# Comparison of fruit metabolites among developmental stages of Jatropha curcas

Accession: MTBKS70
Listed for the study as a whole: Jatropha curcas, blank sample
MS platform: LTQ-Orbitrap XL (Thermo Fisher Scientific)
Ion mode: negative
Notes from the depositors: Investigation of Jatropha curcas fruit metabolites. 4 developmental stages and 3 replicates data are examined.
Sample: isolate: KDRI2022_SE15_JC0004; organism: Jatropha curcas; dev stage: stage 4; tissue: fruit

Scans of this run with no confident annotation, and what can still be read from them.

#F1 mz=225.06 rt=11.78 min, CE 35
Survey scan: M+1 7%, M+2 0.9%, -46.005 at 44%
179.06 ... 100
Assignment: Tentative composition C7H13O8-. This scan alone may not settle the call.

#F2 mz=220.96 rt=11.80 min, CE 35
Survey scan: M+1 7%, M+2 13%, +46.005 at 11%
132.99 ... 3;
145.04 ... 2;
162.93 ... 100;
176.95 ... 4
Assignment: Tentative composition C8H5Cl2O3-. What was isolated is the M+2 isotope of that ion.

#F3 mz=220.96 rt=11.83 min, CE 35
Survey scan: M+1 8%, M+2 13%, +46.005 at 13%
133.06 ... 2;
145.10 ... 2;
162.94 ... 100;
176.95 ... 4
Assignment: Tentative composition C8H5Cl2O3-. What was isolated is the M+2 isotope of that ion.

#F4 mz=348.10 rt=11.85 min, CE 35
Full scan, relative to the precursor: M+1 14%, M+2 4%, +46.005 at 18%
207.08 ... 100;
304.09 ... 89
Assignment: [M-H]- of C16H19N3O4S; a weak lead is Ampicillin, CC1(C)SC2C(NC(=O)C(N)c3ccccc3)C(=O)N2C1C(=O)O or something close to it. This scan alone may not settle the call.
Ranked candidates for C16H19N3O4S [M-H]-: Ampicillin, CC1(C)SC2C(NC(=O)C(N)c3ccccc3)C(=O)N2C1C(=O)O 56%; CC1(C)SC2CN(NC(=O)Cc3ccccc3)C(=O)N2C1C(=O)O 6%; Penicillin T, CC1(C)SC2C(NC(=O)Cc3ccc(N)cc3)C(=O)N2C1C(=O)O 6%; cephradine, CC1=C(C(=O)O)N2C(=O)C(NC(=O)C(N)C3=CCC=CC3)C2SC1 4%; none of these 28%

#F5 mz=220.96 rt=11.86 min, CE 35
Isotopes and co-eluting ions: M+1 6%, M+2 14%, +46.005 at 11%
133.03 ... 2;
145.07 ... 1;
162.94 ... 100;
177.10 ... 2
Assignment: The ion is C8H5Cl2O3-. What was isolated is the M+2 isotope of that ion.

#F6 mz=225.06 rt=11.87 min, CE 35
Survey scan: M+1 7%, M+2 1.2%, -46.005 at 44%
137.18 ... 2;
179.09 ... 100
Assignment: Tentative composition C7H13O8-. This scan alone may not settle the call.

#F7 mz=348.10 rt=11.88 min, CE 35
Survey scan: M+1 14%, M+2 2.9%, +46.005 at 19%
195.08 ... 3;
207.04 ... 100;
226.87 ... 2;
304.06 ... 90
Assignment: [M-H]- of C16H19N3O4S; a weak lead is Ampicillin, CC1(C)SC2C(NC(=O)C(N)c3ccccc3)C(=O)N2C1C(=O)O or something close to it. This scan alone may not settle the call.
Ranked candidates for C16H19N3O4S [M-H]-: Ampicillin, CC1(C)SC2C(NC(=O)C(N)c3ccccc3)C(=O)N2C1C(=O)O 56%; CC1(C)SC2CN(NC(=O)Cc3ccccc3)C(=O)N2C1C(=O)O 6%; Penicillin T, CC1(C)SC2C(NC(=O)Cc3ccc(N)cc3)C(=O)N2C1C(=O)O 6%; cephradine, CC1=C(C(=O)O)N2C(=O)C(NC(=O)C(N)C3=CCC=CC3)C2SC1 4%; none of these 28%

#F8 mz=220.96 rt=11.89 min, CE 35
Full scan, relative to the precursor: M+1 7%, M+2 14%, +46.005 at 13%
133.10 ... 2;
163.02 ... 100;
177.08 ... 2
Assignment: Tentative composition C8H5Cl2O3-. What was isolated is the M+2 isotope of that ion.

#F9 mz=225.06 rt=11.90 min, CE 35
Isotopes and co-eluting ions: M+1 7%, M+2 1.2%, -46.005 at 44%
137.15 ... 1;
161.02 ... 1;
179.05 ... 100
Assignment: Tentative composition C7H13O8-. Another ion of the same compound would help confirm this.

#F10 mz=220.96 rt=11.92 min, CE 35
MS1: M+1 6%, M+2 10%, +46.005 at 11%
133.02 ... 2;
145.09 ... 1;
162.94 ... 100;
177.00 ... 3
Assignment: The ion is C8H5Cl2O3-. What was isolated is the M+2 isotope of that ion.

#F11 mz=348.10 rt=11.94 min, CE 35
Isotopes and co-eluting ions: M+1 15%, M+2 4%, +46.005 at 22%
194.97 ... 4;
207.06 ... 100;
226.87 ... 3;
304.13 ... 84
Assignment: [M-H]- of C16H19N3O4S; a weak lead is Ampicillin, CC1(C)SC2C(NC(=O)C(N)c3ccccc3)C(=O)N2C1C(=O)O or something close to it.
Ranked candidates for C16H19N3O4S [M-H]-: Ampicillin, CC1(C)SC2C(NC(=O)C(N)c3ccccc3)C(=O)N2C1C(=O)O 32%; none of these 68%

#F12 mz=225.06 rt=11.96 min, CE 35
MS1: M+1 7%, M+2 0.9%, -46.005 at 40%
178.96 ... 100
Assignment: Tentative composition C7H13O8-. Another ion of the same compound would help confirm this.

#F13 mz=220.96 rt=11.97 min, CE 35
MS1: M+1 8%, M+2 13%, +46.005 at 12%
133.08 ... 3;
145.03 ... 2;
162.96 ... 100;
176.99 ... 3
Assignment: The ion is C8H5Cl2O3-. What was isolated is the M+2 isotope of that ion.

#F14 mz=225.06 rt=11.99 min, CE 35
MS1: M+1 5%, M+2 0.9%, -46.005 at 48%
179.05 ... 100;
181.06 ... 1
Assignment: Tentative composition C7H13O8-. Another ion of the same compound would help confirm this.

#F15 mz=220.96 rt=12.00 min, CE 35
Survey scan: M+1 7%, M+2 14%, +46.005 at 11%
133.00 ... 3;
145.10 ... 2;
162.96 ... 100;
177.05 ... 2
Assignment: The ion is C8H5Cl2O3-. What was isolated is the M+2 isotope of that ion.

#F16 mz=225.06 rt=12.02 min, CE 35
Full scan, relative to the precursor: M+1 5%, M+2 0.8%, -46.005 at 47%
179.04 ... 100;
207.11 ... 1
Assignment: Tentative composition C7H13O8-. Another ion of the same compound would help confirm this.

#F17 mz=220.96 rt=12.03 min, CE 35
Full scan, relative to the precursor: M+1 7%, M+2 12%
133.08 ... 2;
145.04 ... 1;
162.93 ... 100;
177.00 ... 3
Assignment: Tentative composition C8H5Cl2O3-. What was isolated is the M+2 isotope of that ion.

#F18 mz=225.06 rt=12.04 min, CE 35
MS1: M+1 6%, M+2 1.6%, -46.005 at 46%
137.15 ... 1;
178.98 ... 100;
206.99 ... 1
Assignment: Tentative composition C7H13O8-. Another ion of the same compound would help confirm this.

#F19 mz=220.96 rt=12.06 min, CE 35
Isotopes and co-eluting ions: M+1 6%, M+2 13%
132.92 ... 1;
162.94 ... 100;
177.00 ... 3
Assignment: [M-H]- of C8H6Cl2O3; best candidate, uncertain: 2,4-Dichlorophenoxyacetic acid, O=C(O)COc1ccc(Cl)cc1Cl. What was isolated is the M+2 isotope of that ion.

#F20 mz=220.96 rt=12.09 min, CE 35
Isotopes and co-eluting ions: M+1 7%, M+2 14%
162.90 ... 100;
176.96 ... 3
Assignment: Tentative composition C8H5Cl2O3-. What was isolated is the M+2 isotope of that ion.

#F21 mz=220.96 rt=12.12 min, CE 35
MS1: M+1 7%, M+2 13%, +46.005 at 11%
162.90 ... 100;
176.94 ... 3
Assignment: Tentative composition C8H5Cl2O3-. What was isolated is the M+2 isotope of that ion.

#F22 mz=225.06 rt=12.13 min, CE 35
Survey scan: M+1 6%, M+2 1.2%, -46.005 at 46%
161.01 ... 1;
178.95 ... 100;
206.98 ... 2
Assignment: Tentative composition C7H13O8-. Another ion of the same compound would help confirm this.

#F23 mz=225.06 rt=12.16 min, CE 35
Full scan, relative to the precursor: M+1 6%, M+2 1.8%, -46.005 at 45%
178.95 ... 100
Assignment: Tentative composition C7H13O8-. Another ion of the same compound would help confirm this.

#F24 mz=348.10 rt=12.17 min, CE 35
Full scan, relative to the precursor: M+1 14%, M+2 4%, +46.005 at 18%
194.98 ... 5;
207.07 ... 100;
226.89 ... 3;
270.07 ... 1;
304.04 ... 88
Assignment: Tentative composition C16H18N3O4S-. This scan alone may not settle the call.

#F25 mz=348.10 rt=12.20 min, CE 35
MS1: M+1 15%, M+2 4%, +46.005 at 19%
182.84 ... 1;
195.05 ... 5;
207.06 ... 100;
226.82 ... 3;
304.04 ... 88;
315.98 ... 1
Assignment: [M-H]- of C16H19N3O4S; a weak lead is Ampicillin, CC1(C)SC2C(NC(=O)C(N)c3ccccc3)C(=O)N2C1C(=O)O or something close to it.
Ranked candidates for C16H19N3O4S [M-H]-: Ampicillin, CC1(C)SC2C(NC(=O)C(N)c3ccccc3)C(=O)N2C1C(=O)O 62%; none of these 38%

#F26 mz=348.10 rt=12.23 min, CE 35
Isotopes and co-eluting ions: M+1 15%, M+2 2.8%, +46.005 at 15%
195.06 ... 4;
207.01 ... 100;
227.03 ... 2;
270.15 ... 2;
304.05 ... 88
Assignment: [M-H]- of C16H19N3O4S; a weak lead is Ampicillin, CC1(C)SC2C(NC(=O)C(N)c3ccccc3)C(=O)N2C1C(=O)O or something close to it. This scan alone may not settle the call.
Ranked candidates for C16H19N3O4S [M-H]-: Ampicillin, CC1(C)SC2C(NC(=O)C(N)c3ccccc3)C(=O)N2C1C(=O)O 68%; Penicillin T, CC1(C)SC2C(NC(=O)Cc3ccc(N)cc3)C(=O)N2C1C(=O)O 3%; none of these 29%

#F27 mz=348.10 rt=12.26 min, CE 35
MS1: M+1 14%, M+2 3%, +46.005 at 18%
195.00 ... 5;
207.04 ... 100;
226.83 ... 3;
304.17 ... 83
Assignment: [M-H]- of C16H19N3O4S; a weak lead is Ampicillin, CC1(C)SC2C(NC(=O)C(N)c3ccccc3)C(=O)N2C1C(=O)O or something close to it. This scan alone may not settle the call.
Ranked candidates for C16H19N3O4S [M-H]-: Ampicillin, CC1(C)SC2C(NC(=O)C(N)c3ccccc3)C(=O)N2C1C(=O)O 68%; Penicillin T, CC1(C)SC2C(NC(=O)Cc3ccc(N)cc3)C(=O)N2C1C(=O)O 3%; none of these 29%

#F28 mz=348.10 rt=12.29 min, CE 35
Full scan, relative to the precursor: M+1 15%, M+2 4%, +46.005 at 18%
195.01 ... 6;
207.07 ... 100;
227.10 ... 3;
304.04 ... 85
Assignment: Tentative composition C16H18N3O4S-. This scan alone may not settle the call.

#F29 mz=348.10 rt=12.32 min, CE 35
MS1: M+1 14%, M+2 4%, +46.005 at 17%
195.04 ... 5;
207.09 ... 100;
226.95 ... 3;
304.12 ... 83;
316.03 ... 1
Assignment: [M-H]- of C16H19N3O4S; a weak lead is Ampicillin, CC1(C)SC2C(NC(=O)C(N)c3ccccc3)C(=O)N2C1C(=O)O or something close to it. This scan alone may not settle the call.
Ranked candidates for C16H19N3O4S [M-H]-: Ampicillin, CC1(C)SC2C(NC(=O)C(N)c3ccccc3)C(=O)N2C1C(=O)O 68%; Penicillin T, CC1(C)SC2C(NC(=O)Cc3ccc(N)cc3)C(=O)N2C1C(=O)O 3%; none of these 29%
